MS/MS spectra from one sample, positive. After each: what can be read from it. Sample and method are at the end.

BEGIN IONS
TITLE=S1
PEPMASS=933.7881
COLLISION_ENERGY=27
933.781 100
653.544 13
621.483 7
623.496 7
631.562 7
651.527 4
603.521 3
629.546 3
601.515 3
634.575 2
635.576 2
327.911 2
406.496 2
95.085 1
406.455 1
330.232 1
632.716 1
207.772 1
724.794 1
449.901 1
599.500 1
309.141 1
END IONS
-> Ion formula probably C59H106NaO6+. RT 913 s.
Annotated peaks: 933.781 precursor; 621.483 C39H66NaO4+; 95.085 C7H11+

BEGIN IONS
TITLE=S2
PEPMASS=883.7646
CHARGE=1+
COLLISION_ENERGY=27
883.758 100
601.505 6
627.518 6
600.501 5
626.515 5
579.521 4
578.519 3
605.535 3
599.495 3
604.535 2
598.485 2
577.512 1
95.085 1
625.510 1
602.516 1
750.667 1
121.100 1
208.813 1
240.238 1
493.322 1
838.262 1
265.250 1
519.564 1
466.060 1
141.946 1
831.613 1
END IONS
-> Ion formula probably C55H102NaO6+. Likely class: Glycerolipids. The selected precursor is its M+2 isotope peak. Confidence 0.90. RT 914 s.

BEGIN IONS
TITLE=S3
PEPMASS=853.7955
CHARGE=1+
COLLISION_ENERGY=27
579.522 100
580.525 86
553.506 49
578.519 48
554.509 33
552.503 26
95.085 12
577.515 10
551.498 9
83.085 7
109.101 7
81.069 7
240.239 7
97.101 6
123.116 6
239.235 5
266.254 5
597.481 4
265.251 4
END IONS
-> Ion formula probably C52H105N2O6+. This ion alone may not settle the call. Confidence 0.69. RT 914 s.
Annotated peaks: 580.525 C36H70NO4+; 577.515 C32H69N2O6+; 554.509 C34H68NO4+; 551.498 C35H67O4+; 265.251 C18H33O+; 239.235 C16H31O+; 123.116 C9H15+; 109.101 C8H13+; 97.101 C7H13+; 95.085 C7H11+; 83.085 C6H11+; 81.069 C6H9+

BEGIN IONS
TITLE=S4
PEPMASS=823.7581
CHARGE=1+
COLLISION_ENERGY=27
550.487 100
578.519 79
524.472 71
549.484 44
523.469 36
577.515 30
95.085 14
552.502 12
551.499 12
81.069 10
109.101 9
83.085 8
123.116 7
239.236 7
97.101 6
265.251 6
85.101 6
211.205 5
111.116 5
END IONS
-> Ion formula probably C51H100NO6+. RT 914 s.

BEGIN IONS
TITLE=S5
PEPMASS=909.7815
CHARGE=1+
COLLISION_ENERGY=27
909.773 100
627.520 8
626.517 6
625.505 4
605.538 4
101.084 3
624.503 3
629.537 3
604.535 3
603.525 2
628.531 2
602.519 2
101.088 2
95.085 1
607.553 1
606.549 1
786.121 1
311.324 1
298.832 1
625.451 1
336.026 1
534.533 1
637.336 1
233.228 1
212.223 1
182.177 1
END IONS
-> Composition C57H106NaO6+; not identified further. Likely class: Glycerolipids. This ion alone may not settle the call. Confidence 0.98. RT 916 s.
Annotated peaks: 909.773 precursor; 605.538 C37H74NaO4+; 233.228 C17H29+; 95.085 C7H11+

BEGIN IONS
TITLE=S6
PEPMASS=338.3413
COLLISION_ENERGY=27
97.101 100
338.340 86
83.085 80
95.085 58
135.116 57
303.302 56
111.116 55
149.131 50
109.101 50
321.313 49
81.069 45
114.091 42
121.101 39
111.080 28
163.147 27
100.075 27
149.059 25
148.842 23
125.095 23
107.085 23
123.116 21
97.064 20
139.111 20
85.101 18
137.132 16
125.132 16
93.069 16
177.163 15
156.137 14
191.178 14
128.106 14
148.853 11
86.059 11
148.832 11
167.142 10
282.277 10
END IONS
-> Ion C22H44NO+, likely [M+H]+ of C22H43NO; structure open. Likely class: Fatty Acyls. Confidence 0.97. RT 917 s.
Annotated peaks: 338.340 precursor; 321.313 C22H41O+; 303.302 C22H39+; 282.277 C18H36NO+; 177.163 C13H21+; 167.142 C11H19O+; 163.147 C12H19+; 156.137 C9H18NO+; 149.131 C11H17+; 139.111 C9H15O+; 137.132 C10H17+; 135.116 C10H15+; 128.106 C7H14NO+; 125.132 C9H17+; 125.095 C8H13O+; 123.116 C9H15+; 121.101 C9H13+; 114.091 C6H12NO+; 111.116 C8H15+; 111.080 C7H11O+; 109.101 C8H13+; 107.085 C8H11+; 100.075 C5H10NO+; 97.101 C7H13+; 97.064 C6H9O+; 95.085 C7H11+; 93.069 C7H9+; 86.059 C4H8NO+; 85.101 C6H13+; 83.085 C6H11+; 81.069 C6H9+

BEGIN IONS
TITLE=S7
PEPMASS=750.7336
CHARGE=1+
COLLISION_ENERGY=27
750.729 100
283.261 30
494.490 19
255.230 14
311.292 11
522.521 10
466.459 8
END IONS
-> Ion formula probably C48H96NO4+. Confidence 0.53. RT 917 s.
Annotated peaks: 750.729 precursor; 522.521 C34H68NO2+; 494.490 C32H64NO2+; 466.459 C30H60NO2+; 311.292 C20H39O2+; 283.261 C18H35O2+; 255.230 C16H31O2+

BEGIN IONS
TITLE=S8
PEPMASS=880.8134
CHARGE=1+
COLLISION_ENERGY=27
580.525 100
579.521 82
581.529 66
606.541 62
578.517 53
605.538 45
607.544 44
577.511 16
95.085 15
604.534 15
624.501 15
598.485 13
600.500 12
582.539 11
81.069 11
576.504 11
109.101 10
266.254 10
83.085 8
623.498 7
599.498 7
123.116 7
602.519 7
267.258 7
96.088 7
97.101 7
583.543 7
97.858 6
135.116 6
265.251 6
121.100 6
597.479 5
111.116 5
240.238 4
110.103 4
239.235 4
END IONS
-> Low-mass fragments fit 97.101 C7H13+, 83.085 C6H11+. RT 917 s.

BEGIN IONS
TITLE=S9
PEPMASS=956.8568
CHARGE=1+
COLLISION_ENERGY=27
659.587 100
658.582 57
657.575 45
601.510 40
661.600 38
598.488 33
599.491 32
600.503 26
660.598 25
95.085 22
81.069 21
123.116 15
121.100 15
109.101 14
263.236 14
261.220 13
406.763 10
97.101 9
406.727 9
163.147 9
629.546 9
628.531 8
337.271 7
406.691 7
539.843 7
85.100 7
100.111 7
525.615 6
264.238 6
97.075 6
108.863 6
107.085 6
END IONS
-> Ion formula probably C61H114NO6+. Likely class: Glycerolipids. A better scan would help confirm this. Confidence 0.90. RT 918 s.
Annotated peaks: 659.587 C43H79O4+; 657.575 C43H77O4+; 629.546 C41H73O4+; 628.531 C40H70NO4+; 601.510 C39H69O4+; 337.271 C21H37O3+; 263.236 C18H31O+; 261.220 C18H29O+; 163.147 C12H19+; 123.116 C9H15+; 121.100 C9H13+; 109.101 C8H13+; 107.085 C8H11+; 97.101 C7H13+; 95.085 C7H11+; 85.100 C6H13+; 81.069 C6H9+

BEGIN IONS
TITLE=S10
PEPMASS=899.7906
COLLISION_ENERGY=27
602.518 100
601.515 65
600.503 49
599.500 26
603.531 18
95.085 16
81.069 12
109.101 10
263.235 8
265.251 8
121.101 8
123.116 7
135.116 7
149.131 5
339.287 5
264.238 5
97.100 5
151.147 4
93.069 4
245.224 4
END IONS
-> Ion formula probably C57H104NO6+. RT 919 s.

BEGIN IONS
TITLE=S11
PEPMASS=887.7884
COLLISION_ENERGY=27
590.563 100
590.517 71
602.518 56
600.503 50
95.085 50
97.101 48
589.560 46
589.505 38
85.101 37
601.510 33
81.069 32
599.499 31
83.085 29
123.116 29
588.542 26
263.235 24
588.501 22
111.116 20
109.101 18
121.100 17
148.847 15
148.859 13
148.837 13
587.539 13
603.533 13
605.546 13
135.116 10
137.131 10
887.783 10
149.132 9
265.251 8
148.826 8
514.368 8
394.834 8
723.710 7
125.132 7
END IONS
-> Composition C56H104NO6+; not identified further. Likely class: Glycerolipids. The selected precursor is its M+1 isotope peak. Confidence 0.96. RT 920 s.

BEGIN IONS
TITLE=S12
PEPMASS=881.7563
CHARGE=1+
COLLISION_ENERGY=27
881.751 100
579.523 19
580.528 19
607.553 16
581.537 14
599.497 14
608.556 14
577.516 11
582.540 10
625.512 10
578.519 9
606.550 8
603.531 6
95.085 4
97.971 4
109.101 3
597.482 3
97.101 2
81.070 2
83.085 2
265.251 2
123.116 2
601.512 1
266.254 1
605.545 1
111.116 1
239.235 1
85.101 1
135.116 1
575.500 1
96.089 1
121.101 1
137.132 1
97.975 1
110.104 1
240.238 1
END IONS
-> Composition C55H102NaO6+; not identified further. Likely class: Glycerolipids. Confidence 0.94. RT 921 s.
Annotated peaks: 881.751 precursor; 625.512 C39H70NaO4+; 597.482 C37H66NaO4+; 579.523 C35H72NaO4+; 239.235 C16H31O+; 137.132 C10H17+; 135.116 C10H15+; 123.116 C9H15+; 121.101 C9H13+; 111.116 C8H15+; 109.101 C8H13+; 97.101 C7H13+; 95.085 C7H11+; 85.101 C6H13+; 83.085 C6H11+; 81.070 C6H9+

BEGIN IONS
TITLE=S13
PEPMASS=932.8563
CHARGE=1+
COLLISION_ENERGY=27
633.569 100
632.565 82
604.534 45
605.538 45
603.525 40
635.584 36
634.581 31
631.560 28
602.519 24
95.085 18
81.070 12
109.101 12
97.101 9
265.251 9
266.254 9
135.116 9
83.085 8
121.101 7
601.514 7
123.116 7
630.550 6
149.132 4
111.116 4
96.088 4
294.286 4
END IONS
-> Composition C59H114NO6+; not identified further. Likely class: Glycerolipids. A better scan would help confirm this. Confidence 0.95. RT 921 s.
Annotated peaks: 634.581 C40H76NO4+; 632.565 C40H74NO4+; 631.560 C41H75O4+; 603.525 C39H71O4+; 265.251 C18H33O+; 149.132 C11H17+; 135.116 C10H15+; 123.116 C9H15+; 121.101 C9H13+; 111.116 C8H15+; 109.101 C8H13+; 97.101 C7H13+; 95.085 C7H11+; 83.085 C6H11+; 81.070 C6H9+

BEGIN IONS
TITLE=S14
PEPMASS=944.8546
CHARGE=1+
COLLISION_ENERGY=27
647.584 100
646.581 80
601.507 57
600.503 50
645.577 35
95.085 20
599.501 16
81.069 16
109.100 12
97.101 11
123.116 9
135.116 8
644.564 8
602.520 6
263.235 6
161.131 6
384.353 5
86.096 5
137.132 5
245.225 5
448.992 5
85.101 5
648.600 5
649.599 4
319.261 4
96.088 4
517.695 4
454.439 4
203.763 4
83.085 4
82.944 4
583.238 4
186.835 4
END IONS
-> Composition C60H114NO6+; not identified further. Likely class: Glycerolipids. A better scan would help confirm this. Confidence 0.97. RT 922 s.
Annotated peaks: 646.581 C41H76NO4+; 645.577 C42H77O4+; 644.564 C41H74NO4+; 454.439 C32H56N+; 319.261 C21H35O2+; 263.235 C18H31O+; 245.225 C18H29+; 161.131 C12H17+; 137.132 C10H17+; 135.116 C10H15+; 123.116 C9H15+; 109.100 C8H13+; 97.101 C7H13+; 95.085 C7H11+; 85.101 C6H13+; 83.085 C6H11+; 81.069 C6H9+

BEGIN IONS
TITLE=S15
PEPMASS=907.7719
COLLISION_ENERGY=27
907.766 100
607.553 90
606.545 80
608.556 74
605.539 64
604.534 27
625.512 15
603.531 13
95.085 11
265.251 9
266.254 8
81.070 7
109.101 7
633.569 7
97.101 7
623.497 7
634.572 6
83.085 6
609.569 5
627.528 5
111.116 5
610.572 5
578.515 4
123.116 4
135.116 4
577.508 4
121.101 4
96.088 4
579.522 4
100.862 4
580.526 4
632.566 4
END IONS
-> Composition C57H104NaO6+; not identified further. Likely class: Glycerolipids. A better scan would help confirm this. Confidence 0.95. The spectrum may be mixed. RT 922 s.
Annotated peaks: 907.766 precursor; 633.569 C39H78NaO4+; 623.497 C39H68NaO4+; 605.539 C37H74NaO4+; 577.508 C35H70NaO4+; 135.116 C10H15+; 123.116 C9H15+; 121.101 C9H13+; 111.116 C8H15+; 109.101 C8H13+; 97.101 C7H13+; 95.085 C7H11+; 83.085 C6H11+; 81.070 C6H9+

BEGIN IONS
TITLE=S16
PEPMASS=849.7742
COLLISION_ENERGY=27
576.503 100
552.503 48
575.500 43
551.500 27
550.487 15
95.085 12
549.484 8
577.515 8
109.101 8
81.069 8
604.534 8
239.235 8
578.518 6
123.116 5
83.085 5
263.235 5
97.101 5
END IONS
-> Ion formula probably C53H102NO6+. RT 923 s.

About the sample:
Organism or sample type: Helicoverpa armigera
Mass spectrometer: Thermo Fusion Tribrid Orbitrap
Material: whole larvae
Method: positive mode
Medium: artificial diet
Treatment: artificial diet (control)
Time: mid response (12-24 h)
Sample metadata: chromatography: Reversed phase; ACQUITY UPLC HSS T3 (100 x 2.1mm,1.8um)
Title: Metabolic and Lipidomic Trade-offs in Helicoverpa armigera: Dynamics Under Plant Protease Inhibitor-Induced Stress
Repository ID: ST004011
